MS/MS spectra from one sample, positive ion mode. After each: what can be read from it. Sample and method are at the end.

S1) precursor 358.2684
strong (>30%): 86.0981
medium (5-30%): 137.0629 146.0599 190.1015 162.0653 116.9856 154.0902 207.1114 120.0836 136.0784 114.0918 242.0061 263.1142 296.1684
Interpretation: Composition C18H36N3O4+; not identified further. A better scan would help confirm this. Much of the strong signal is not assigned to this ion. RT 2.7 min.

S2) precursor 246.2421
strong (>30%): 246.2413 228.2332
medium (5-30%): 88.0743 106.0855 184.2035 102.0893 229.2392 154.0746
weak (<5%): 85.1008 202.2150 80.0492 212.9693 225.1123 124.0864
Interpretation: Composition C14H32NO2+; not identified further. A better scan would help confirm this. RT 3.6 min.

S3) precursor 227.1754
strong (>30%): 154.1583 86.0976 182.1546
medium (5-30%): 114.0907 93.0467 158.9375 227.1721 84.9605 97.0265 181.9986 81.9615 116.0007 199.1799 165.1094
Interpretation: Composition C12H23N2O2+; not identified further. RT 3.2 min.

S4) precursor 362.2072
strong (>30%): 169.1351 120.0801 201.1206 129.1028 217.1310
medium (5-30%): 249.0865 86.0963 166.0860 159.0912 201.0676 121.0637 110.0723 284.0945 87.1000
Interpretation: C19H28N3O4+; most likely C19H27N3O4 as [M+H]+. No structure assigned. Estimated probability 0.76. RT 2.5 min.
Fragment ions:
  86.0963: C5H12N+
  120.0801: C8H10N+
  121.0637: C6H7N3+•
  129.1028: C6H13N2O+
  159.0912: C10H11N2+
  166.0860: C9H12NO2+
  249.0865: C12H13N2O4+
Ranked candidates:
  Leu-Thr-Phe, CC(C)CC(N)C(=O)NC(C(=O)NC(Cc1ccccc1)C(=O)O)C(C)O as [M+H-H2O]+: 0.08
  Phe-Pro-Val, CC(C)C(NC(=O)C1CCCN1C(=O)C(N)Cc1ccccc1)C(=O)O as [M+H]+: 0.03
  other: 0.89

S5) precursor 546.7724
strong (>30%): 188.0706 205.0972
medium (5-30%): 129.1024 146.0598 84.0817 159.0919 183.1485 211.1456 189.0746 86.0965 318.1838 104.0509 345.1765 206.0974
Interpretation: Small ions: 159.0919 C10H11N2+, 129.1024 C6H13N2O+, 86.0965 C5H12N+, 84.0817 C5H10N+. No confident formula. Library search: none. RT 2.6 min.

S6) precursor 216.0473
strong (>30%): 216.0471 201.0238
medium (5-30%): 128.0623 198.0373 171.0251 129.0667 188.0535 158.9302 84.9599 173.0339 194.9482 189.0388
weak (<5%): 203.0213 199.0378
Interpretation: C12H10NOS+; most likely C12H9NOS as [M+H]+. No structure assigned. A better scan would help confirm this. Estimated probability 0.76. RT 4.3 min.
Fragment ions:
  128.0623: C10H8+•
  188.0535: C11H10NS+ (CO lost)
  198.0373: C12H8NS+ (H2O lost)
  201.0238: C11H7NOS+•
  216.0471: C12H10NOS+ precursor

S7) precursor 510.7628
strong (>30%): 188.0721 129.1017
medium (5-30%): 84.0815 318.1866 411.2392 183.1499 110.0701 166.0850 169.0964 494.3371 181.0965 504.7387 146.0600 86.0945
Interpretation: Small ions: 84.0815 C5H10N+. No confident formula. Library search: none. RT 2.6 min.

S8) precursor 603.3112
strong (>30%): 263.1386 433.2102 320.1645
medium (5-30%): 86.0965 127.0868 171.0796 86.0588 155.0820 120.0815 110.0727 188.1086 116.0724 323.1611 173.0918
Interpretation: C29H43N6O8+; most likely C29H42N6O8 as [M+H]+. No structure assigned. A better scan would help confirm this. Estimated probability 0.86. RT 2.6 min.
Fragment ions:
  86.0965: C5H12N+
  120.0815: C8H10N+
  127.0868: C6H11N2O+
  155.0820: C7H11N2O2+
  171.0796: C12H11O+
  173.0918: C7H13N2O3+
  263.1386: C14H19N2O3+
  320.1645: C21H22NO2+

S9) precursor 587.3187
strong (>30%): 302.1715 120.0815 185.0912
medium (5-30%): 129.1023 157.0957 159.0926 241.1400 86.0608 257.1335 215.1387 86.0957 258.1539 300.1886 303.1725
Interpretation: C29H43N6O7+; most likely C29H42N6O7 as [M+H]+. No structure assigned. A better scan would help confirm this. Estimated probability 0.73. RT 2.6 min.
Fragment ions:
  86.0608: C4H8NO+
  86.0957: C5H12N+
  120.0815: C8H10N+
  129.1023: C6H13N2O+
  159.0926: C10H11N2+
  185.0912: C8H13N2O3+
  215.1387: C10H19N2O3+
  300.1886: C9H26N5O6+
  302.1715: C13H24N3O5+

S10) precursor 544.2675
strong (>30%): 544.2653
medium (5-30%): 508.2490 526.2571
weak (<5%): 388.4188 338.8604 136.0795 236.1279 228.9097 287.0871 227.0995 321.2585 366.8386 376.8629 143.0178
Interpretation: Best ion formula, uncertain: C31H39NNaO6+. A better scan would help confirm this. RT 4.7 min.

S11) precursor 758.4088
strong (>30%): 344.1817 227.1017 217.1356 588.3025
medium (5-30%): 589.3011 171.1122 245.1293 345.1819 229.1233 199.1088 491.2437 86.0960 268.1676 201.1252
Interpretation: C37H56N7O10+; most likely C37H55N7O10 as [M+H]+. No structure assigned. Estimated probability 0.83. RT 2.7 min.
Fragment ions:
  86.0960: C5H12N+
  171.1122: C8H15N2O2+
  199.1088: C9H15N2O3+
  227.1017: C10H15N2O4+
  229.1233: C15H17O2+
  245.1293: C14H17N2O2+
  588.3025: C29H42N5O8+
Ranked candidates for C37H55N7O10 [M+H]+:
  CC(NC(=O)C(N)C(C)C)C(=O)N1CCCC1C(=O)NC(Cc1ccccc1)C(=O)N1CCCC1C(=O)NC(CCC(=O)O)C(=O)NC(C(=O)O)C(C)C (in silico): 0.22
  other: 0.78

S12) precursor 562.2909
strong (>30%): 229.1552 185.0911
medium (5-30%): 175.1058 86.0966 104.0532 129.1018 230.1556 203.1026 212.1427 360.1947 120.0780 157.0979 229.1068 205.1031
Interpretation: C24H44N5O8S+; most likely C24H43N5O8S as [M+H]+. No structure assigned. A better scan would help confirm this. Estimated probability 0.92. RT 2.5 min.
Fragment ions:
  86.0966: C5H12N+
  104.0532: C4H10NS+
  129.1018: C6H13N2O+
  157.0979: C7H13N2O2+
  185.0911: C8H13N2O3+
  203.1026: C8H15N2O4+
  212.1427: C15H18N+
  229.1068: C11H17O5+
  229.1552: C11H21N2O3+
  360.1947: C16H30N3O4S+

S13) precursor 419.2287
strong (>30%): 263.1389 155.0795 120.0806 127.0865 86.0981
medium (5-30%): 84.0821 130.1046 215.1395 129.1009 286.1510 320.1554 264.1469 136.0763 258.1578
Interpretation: Best ion formula, uncertain: C21H31N4O5+. Estimated probability 0.54. RT 2.6 min.
Fragment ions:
  120.0806: C8H10N+
  127.0865: C6H11N2O+
  136.0763: C8H10NO+
  215.1395: C10H19N2O3+
  263.1389: C14H19N2O3+
  264.1469: C14H20N2O3+•
  286.1510: C13H22N2O5+•
Ranked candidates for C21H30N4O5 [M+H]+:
  CCC(C)C(NC(N)=O)C(=O)NC(Cc1ccccc1)C(=O)N1CCCC1C(=O)O (in silico): 0.10
  other: 0.90

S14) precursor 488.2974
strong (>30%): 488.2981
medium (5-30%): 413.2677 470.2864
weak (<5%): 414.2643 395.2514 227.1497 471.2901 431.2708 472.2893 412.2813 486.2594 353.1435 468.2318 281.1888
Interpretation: Tentatively glycocholic acid, CC(CCC(=O)NCC(=O)O)C1CCC2C3C(O)CC4CC(O)CCC4(C)C3CC(O)C12C or a related isomer (C26H43NO6, [M+Na]+). Estimated probability 0.61. RT 4.2 min.
Fragment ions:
  281.1888: C18H26NaO+
  412.2813: C24H39NNaO3+ (C2H4O3 lost)
  414.2643: C25H36NO4+ (CH7NaO2 lost)
  470.2864: C26H41NNaO5+ (H2O lost)
  488.2981: C26H43NNaO6+ precursor

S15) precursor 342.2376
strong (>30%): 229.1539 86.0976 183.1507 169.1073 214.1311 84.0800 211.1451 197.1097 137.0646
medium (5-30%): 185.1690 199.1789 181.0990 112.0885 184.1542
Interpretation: Composition C17H32N3O4+; not identified further. A better scan would help confirm this. RT 2.6 min.

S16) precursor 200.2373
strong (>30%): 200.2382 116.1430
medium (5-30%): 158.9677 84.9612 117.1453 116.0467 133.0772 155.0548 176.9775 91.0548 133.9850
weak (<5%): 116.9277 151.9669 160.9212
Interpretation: Best ion formula, uncertain: C13H30N+. RT 3.8 min.

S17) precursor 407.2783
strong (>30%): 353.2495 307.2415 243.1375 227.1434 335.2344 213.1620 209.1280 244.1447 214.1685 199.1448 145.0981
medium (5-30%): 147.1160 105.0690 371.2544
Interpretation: Composition C24H39O5+; not identified further. A better scan would help confirm this. Much of the strong signal is not assigned to this ion. RT 4.4 min.

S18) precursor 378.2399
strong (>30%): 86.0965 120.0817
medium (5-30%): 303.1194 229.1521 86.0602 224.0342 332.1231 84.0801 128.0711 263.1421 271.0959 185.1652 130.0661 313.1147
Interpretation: Best ion formula, uncertain: C20H32N3O4+. Estimated probability 0.52. RT 2.7 min.
Fragment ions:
  84.0801: C5H10N+
  86.0602: C4H8NO+
  86.0965: C5H12N+
  120.0817: C8H10N+
  128.0711: C6H10NO2+
  130.0661: C9H8N+
  185.1652: C10H21N2O+
  263.1421: C19H19O+
Ranked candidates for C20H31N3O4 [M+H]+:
  Leu-Phe-Val, CC(C)CC(N)C(=O)NC(Cc1ccccc1)C(=O)NC(C(=O)O)C(C)C: 0.04
  Ile-Val-Phe, CCC(C)C(N)C(=O)NC(C(=O)NC(Cc1ccccc1)C(=O)O)C(C)C: 0.04
  Ile-Phe-Val, CCC(C)C(N)C(=O)NC(Cc1ccccc1)C(=O)NC(C(=O)O)C(C)C: 0.04
  Val-Phe-Ile, CCC(C)C(NC(=O)C(Cc1ccccc1)NC(=O)C(N)C(C)C)C(=O)O: 0.03
  other: 0.85

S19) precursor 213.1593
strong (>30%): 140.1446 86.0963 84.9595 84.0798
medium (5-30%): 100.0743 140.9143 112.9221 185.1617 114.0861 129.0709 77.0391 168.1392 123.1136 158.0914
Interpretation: C11H21N2O2+; most likely C11H20N2O2 as [M+H]+. No structure assigned. RT 2.9 min.

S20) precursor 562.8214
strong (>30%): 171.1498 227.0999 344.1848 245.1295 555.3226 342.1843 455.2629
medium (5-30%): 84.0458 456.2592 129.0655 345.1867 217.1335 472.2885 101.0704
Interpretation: Small ions: 171.1498 C9H19N2O+, 129.0655 C5H9N2O2+, 101.0704 C4H9N2O+. No confident formula. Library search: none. RT 3.1 min.

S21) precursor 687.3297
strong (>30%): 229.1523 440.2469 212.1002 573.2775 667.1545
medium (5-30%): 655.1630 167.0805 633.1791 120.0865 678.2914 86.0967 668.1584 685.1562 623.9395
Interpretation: Small ions: 86.0967 C5H12N+. No confident formula. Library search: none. RT 2.9 min.

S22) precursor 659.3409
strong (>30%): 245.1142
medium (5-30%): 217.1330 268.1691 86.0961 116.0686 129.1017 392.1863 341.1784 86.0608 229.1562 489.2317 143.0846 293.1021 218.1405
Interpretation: C32H47N6O9+; most likely C32H46N6O9 as [M+H]+. No structure assigned. A better scan would help confirm this. Estimated probability 0.77. RT 2.6 min.
Fragment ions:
  86.0608: C4H8NO+
  86.0961: C5H12N+
  129.1017: C6H13N2O+
  143.0846: C11H11+
  217.1330: C13H17N2O+
  218.1405: C11H16N5+
  268.1691: C18H22NO+
  341.1784: C10H25N6O7+
  392.1863: C24H26NO4+
Ranked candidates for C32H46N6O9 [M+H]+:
  CC(N)C(=O)N1CCCC1C(=O)NC(Cc1ccccc1)C(=O)N1CCCC1C(=O)NC(CCC(=O)O)C(=O)NC(C(=O)O)C(C)C (in silico): 0.17
  other: 0.83

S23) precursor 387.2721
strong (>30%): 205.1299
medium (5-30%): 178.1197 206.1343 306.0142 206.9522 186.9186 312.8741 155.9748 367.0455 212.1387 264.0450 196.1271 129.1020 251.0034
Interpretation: Composition C20H36N4NaO2+; not identified further. A better scan would help confirm this. Estimated probability 0.91. RT 3.4 min.
Fragment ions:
  129.1020: C6H13N2O+
  178.1197: C9H17NNaO+
  205.1299: C10H18N2NaO+
  212.1387: C10H18N3O2+

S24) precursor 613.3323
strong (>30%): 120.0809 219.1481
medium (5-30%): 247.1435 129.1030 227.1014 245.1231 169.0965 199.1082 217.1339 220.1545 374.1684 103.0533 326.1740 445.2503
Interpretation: Small ions: 129.1030 C6H13N2O+, 120.0809 C8H10N+, 103.0533 C8H7+. No confident formula. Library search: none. RT 2.7 min.

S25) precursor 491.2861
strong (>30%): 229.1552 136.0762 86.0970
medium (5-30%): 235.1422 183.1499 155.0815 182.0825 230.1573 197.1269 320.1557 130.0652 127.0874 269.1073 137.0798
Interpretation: Best ion formula, uncertain: C25H39N4O6+. Estimated probability 0.61. RT 2.6 min.
Fragment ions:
  86.0970: C5H12N+
  127.0874: C6H11N2O+
  130.0652: C9H8N+
  136.0762: C8H10NO+
  155.0815: C7H11N2O2+
  183.1499: C10H19N2O+
  229.1552: C11H21N2O3+
  269.1073: C19H13N2+
Ranked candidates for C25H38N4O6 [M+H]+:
  tyrosyl-l-valyl-l-prolyl-l-leucine, CC(C)CC(NC(=O)C1CCCN1C(=O)C(NC(=O)C(N)Cc1ccc(O)cc1)C(C)C)C(=O)O: 0.34
  other: 0.66

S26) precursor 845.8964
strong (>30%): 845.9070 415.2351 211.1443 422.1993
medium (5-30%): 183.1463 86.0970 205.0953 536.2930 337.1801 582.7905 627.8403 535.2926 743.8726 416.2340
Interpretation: Small ions: 86.0970 C5H12N+. No confident formula. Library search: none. RT 2.8 min.

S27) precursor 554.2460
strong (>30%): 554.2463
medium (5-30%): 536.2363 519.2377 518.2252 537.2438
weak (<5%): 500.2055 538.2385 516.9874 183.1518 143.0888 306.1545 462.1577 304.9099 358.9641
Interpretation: Mass differences fit H2O to 536.2363, 2 H2O to 518.2252. No confident formula. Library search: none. RT 3.9 min.

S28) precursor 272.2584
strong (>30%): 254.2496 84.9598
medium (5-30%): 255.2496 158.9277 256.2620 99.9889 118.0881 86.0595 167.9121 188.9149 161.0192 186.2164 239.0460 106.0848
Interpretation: Composition C16H34NO2+; not identified further. RT 4.5 min.

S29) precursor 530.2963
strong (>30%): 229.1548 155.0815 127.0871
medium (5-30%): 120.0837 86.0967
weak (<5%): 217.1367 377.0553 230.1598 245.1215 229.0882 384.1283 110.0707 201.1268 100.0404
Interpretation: Tentatively CCC(C)C(NC(=O)C1CCCN1C(=O)C(Cc1ccccc1)NC(=O)C1CCCN1C(=O)CN)C(=O)O or a related isomer (C27H39N5O6, [M+H]+). Estimated probability 0.51. RT 2.8 min.
Fragment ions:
  86.0967: C5H12N+
  127.0871: C6H11N2O+
  155.0815: C7H11N2O2+
  229.1548: C11H21N2O3+
Ranked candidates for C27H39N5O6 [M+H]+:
  CCC(C)C(NC(=O)C1CCCN1C(=O)C(Cc1ccccc1)NC(=O)C1CCCN1C(=O)CN)C(=O)O: 0.35
  CC(C)CC(NC(=O)C1CCCN1C(=O)C(Cc1ccccc1)NC(=O)C1CCCN1C(=O)CN)C(=O)O: 0.18
  other: 0.47

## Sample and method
MS platform: maXis
Study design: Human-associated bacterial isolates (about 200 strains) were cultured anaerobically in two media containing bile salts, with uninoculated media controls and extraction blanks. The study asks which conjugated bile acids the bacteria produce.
This injection: medium: fecal culture medium with bile salts; method: polar C18 reverse phase, positive ESI, maXis Q-ToF; time: 72 h anaerobic incubation; run type: medium control; extract: methanol; strain: Propionibacterium acnes HL025PA1
Project: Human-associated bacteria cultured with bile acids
